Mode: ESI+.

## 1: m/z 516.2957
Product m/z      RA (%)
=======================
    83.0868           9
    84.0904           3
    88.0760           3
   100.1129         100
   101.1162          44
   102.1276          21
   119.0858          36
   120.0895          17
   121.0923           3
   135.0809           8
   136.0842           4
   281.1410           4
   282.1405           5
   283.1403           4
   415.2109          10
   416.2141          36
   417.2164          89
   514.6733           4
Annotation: Low-mass fragments fit 135.0809 C9H11O+, 119.0858 C9H11+, 102.1276 C6H16N+, 100.1129 C6H14N+. Observed at 0.8 min.

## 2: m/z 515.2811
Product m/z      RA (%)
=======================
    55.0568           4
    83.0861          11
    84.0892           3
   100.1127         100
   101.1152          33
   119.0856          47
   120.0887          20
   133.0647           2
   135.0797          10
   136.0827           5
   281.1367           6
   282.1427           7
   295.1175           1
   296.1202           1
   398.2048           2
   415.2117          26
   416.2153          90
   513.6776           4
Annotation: Low-mass fragments fit 119.0856 C9H11+, 100.1127 C6H14N+, 83.0861 C6H11+. Observed at 0.6 min.

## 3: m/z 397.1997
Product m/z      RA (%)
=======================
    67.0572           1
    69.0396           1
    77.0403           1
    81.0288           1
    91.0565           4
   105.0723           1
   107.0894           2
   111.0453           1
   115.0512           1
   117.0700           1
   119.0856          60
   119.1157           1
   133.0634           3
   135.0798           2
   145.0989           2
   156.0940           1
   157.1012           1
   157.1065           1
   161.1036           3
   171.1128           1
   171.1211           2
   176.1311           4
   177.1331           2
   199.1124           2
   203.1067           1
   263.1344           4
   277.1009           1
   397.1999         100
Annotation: Composition C24H29O5+; not identified further. A better scan would help confirm this. (p = 0.94). Observed at 0.6 min.
Peak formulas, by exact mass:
  119.0856 C9H11+
  397.1999 C24H29O5+ precursor
Ranked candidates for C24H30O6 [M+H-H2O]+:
  Dimethyldibenzylidene sorbitol, Cc1ccc(C2OC3COC(c4ccc(C)c(C)c4)OC3C(C(O)CO)O2)cc1C (0.17)
  Cc1ccc(C)c(C2OC3COC(c4cc(C)ccc4C)OC3C(C(O)CO)O2)c1 (0.06)
  none of these (0.77)

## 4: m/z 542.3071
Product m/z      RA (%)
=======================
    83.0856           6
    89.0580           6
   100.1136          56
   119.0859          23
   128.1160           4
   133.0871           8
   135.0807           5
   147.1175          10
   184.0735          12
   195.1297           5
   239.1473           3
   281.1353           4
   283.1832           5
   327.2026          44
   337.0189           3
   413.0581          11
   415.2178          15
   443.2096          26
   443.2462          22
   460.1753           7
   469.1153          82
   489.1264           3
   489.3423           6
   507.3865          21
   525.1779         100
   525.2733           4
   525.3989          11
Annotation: Low-mass fragments fit 147.1175 C11H15+, 135.0807 C9H11O+, 119.0859 C9H11+, 83.0856 C6H11+. Observed at 0.8 min.

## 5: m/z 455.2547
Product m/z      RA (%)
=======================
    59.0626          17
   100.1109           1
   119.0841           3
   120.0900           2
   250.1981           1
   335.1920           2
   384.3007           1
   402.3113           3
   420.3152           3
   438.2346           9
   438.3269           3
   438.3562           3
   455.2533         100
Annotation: Composition C26H35N2O5+; not identified further. Another ion of the same compound would help confirm this. Observed at 0.8 min.

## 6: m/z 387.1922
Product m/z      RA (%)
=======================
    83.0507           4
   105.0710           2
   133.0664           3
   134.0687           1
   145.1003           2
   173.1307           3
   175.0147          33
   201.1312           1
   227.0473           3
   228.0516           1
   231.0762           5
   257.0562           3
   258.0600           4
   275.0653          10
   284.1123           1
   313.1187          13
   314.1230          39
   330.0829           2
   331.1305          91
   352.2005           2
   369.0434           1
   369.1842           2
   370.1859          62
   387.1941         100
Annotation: Tentative composition C21H27N2O5+. A better scan would help confirm this. (p = 0.60). Observed at 0.8 min.
Peak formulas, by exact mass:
  231.0762 C12H11N2O3+
  275.0653 C13H11N2O5+
  313.1187 C17H17N2O4+ (C4H10O lost)
  331.1305 C17H19N2O5+ (C4H8 lost)
  387.1941 C21H27N2O5+ precursor

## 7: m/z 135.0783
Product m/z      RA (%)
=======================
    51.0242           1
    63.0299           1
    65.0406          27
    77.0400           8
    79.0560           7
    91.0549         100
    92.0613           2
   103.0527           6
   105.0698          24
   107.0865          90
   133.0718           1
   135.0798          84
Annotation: Ion C9H11O+, likely [M+H]+ of C9H10O; structure open. (p = 0.86). Observed at 0.7 min.
Peak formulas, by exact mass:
  91.0549 C7H7+ (C2H4O lost)
  105.0698 C8H9+ (CH2O lost)
  107.0865 C8H11+ (CO lost)
  135.0798 C9H11O+ precursor
Ranked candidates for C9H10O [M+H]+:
  Phenylacetone, CC(=O)Cc1ccccc1 (0.21)
  2,4-Dimethylbenzaldehyde, Cc1ccc(C=O)c(C)c1 (0.12)
  3,4-Dimethylbenzaldehyde, Cc1ccc(C=O)cc1C (0.03)
  none of these (0.64)

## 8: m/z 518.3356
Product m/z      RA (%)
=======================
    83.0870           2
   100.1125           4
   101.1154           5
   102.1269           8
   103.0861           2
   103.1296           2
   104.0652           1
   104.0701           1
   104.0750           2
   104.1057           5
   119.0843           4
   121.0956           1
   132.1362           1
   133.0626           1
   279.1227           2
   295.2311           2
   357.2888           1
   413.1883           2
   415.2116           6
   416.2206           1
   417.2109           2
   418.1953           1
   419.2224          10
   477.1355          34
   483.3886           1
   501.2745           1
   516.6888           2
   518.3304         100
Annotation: Low-mass fragments fit 103.0861 C4H11N2O+, 102.1269 C6H16N+, 100.1125 C6H14N+. Observed at 0.6 min.

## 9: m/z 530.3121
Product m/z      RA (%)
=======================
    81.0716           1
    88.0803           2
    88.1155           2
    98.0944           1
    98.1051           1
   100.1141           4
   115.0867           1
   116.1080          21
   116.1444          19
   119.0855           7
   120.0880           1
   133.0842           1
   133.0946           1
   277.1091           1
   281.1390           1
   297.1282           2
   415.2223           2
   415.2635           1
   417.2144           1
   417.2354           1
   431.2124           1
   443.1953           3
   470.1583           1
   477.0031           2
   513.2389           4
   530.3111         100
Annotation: Low-mass fragments fit 119.0855 C9H11+, 116.1444 C7H18N+, 116.1080 C6H14NO+. Observed at 0.7 min.

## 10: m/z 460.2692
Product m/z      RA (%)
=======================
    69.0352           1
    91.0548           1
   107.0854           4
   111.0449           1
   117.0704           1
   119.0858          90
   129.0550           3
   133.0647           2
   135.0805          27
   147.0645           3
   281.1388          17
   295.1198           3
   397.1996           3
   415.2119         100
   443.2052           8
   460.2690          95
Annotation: Tentative composition C26H38NO6+. (p = 0.59). Observed at 0.7 min.
Peak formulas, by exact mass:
  107.0854 C8H11+
  119.0858 C9H11+
  135.0805 C9H11O+
  281.1388 C15H21O5+
  415.2119 C24H31O6+ (C2H7N lost)
  460.2690 C26H38NO6+ precursor

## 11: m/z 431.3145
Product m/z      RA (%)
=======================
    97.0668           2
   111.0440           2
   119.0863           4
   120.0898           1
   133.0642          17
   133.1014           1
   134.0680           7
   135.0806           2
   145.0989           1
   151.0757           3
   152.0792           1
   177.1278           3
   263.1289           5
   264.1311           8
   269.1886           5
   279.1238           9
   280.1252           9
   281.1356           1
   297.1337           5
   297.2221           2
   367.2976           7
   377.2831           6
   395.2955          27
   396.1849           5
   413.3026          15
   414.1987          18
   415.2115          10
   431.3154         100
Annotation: [M+H]+ of C27H42O4, probably CC(CCCC(C)C1CCC2C3C(O)CC4=CC(=O)CCC4(C)C3CCC12C)C(=O)O. Observed at 0.8 min.

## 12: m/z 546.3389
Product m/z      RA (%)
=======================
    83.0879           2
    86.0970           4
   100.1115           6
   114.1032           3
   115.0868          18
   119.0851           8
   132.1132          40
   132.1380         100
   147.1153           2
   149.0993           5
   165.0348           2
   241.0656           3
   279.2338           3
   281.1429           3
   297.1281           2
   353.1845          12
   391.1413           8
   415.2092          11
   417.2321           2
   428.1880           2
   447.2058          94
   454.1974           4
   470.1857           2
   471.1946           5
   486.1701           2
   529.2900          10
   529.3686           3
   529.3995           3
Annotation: Low-mass fragments fit 132.1380 C7H18NO+, 132.1132 C5H14N3O+, 119.0851 C9H11+, 115.0868 C5H11N2O+, 100.1115 C6H14N+. Observed at 0.7 min.

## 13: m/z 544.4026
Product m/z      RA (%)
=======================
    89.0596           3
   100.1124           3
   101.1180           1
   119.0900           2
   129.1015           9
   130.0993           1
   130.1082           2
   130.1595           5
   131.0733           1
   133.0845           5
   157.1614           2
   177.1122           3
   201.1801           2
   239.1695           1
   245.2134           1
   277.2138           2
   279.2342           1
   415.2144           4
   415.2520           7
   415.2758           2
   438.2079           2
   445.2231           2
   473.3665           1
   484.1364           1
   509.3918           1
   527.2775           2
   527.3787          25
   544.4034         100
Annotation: Tentative composition C26H58NO10+. This spectrum alone may not be enough to confirm it. (p = 0.72). Observed at 0.7 min.
Peak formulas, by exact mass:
  89.0596 C4H9O2+
  177.1122 C8H17O4+
  415.2520 C18H39O10+
  527.3787 C26H55O10+ (NH3 lost)
  544.4034 C26H58NO10+ precursor

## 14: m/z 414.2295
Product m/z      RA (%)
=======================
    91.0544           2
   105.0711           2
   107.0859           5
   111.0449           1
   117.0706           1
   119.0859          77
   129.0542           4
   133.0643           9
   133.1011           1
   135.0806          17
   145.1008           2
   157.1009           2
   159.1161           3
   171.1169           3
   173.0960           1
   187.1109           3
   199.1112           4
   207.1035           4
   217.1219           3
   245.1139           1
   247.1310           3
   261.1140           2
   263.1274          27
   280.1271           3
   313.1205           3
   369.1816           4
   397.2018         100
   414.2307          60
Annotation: Ion C24H32NO5+, likely [M+NH4]+ of C24H28O5; structure open. (p = 0.88). Observed at 0.8 min.
Peak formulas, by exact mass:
  107.0859 C8H11+
  119.0859 C9H11+
  133.0643 C9H9O+
  135.0806 C9H11O+
  199.1112 C14H15O+
  263.1274 C15H19O4+
  397.2018 C24H29O5+ (NH3 lost)
  414.2307 C24H32NO5+ precursor

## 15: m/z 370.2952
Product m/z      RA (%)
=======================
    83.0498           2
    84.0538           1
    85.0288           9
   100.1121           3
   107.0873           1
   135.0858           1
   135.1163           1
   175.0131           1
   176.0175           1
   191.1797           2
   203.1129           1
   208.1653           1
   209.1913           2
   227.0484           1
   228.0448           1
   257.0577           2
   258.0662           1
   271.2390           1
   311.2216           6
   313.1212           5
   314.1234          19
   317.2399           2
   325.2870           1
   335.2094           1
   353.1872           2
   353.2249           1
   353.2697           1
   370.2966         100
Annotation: Composition C21H40NO4+; not identified further. Observed at 0.8 min.

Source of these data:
Organism: Homo sapiens
Sample metadata: clinical group: healthy control; treatment: peak exercise; material: plasma; method: reversed-phase LC-MS, positive mode, QTOF
Dataset: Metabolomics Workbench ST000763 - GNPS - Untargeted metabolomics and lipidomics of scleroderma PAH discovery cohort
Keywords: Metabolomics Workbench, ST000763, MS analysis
